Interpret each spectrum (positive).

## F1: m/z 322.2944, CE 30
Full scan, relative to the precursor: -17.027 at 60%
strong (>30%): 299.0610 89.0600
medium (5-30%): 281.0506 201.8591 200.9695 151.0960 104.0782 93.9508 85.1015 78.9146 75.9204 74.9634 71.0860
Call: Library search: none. Formula: undetermined. Small ions: 89.0600 C4H9O2+, 85.1015 C6H13+, 71.0860 C5H11+. Possible markers: 89.0600 (polyethylene glycol unit). Retention 1045 s.

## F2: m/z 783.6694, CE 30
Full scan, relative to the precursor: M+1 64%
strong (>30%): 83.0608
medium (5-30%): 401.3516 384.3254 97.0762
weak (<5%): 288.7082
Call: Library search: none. Formula: undetermined. Small ions: 97.0762 C5H9N2+, 83.0608 C4H7N2+. Retention 1044 s.

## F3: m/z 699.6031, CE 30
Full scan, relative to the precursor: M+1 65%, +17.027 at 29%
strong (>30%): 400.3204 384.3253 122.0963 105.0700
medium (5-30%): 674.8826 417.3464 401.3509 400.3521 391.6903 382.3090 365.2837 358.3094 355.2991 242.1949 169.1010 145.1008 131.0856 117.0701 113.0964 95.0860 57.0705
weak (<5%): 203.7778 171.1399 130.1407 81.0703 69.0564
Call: Tentative composition C44H79N2O4+. Confidence 0.64. Retention 1046 s.
Peak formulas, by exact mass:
  400.3204 C26H42NO2+
  384.3253 C26H42NO+
  365.2837 C26H37O+
  355.2991 C25H39O+
  169.1010 C13H13+
  145.1008 C11H13+
  131.0856 C10H11+
  122.0963 C8H12N+
  117.0701 C9H9+
  113.0964 C7H13O+
  105.0700 C8H9+
  95.0860 C7H11+
  81.0703 C6H9+
  57.0705 C4H9+
Ranked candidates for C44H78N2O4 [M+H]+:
  0.15 CCCCCCC(O)CC=CCCCCCCCC(=O)NCc1cccc(CNC(=O)CCCCCCCCCCC(O)CCCCCC)c1 (in silico)
  0.85 not listed

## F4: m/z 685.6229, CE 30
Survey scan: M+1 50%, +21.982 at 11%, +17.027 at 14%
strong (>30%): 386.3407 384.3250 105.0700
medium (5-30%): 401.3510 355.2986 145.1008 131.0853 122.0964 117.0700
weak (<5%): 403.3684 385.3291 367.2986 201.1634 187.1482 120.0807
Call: Tentative composition C44H81N2O3+. Retention 1045 s.

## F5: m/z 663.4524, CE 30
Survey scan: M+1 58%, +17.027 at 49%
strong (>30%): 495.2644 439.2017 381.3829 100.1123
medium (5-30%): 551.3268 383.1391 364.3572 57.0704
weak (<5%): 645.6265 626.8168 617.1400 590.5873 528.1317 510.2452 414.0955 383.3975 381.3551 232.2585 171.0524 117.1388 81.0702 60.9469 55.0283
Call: C42H64O4P+; most likely C42H63O4P as [M+H]+. No structure assigned. Retention 1045 s.

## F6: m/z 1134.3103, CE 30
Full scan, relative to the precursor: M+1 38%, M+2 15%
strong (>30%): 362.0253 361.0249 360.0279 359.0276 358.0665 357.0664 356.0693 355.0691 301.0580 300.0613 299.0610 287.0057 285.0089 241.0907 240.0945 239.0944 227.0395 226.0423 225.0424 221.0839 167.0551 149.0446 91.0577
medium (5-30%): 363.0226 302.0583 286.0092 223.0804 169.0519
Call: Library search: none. Formula: undetermined. Small ions: 149.0446 C5H9O5+. Retention 1044 s.

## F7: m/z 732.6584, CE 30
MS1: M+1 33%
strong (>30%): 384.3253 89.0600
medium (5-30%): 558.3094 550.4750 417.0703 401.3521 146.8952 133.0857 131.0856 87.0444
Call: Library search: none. Formula: undetermined. Small ions: 133.0857 C6H13O3+, 131.0856 C10H11+, 89.0600 C4H9O2+, 87.0444 C4H7O2+. Possible markers: 133.0857 (polyethylene glycol unit), 89.0600 (polyethylene glycol unit). Retention 1045 s.

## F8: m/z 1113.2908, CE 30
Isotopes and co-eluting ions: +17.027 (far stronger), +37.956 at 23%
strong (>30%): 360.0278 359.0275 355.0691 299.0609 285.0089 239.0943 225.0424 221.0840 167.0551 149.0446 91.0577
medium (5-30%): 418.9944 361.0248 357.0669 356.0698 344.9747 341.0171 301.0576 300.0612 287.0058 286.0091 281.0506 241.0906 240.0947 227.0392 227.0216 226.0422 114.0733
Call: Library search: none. Formula: undetermined. Small ions: 149.0446 C5H9O5+. Retention 1044 s.

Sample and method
MS platform: Thermo Q Exactive HF-X Orbitrap
Method: reversed phase C30, polarity switching
Run type: pooled QC
Run details: material: Blood (plasma); chromatography: Reversed phase; Thermo Accucore C30 (150 x 2.1 mm, 2.6 µm); sample source: Plasma VLDL Fraction; sec fraction: QC Pool
Study: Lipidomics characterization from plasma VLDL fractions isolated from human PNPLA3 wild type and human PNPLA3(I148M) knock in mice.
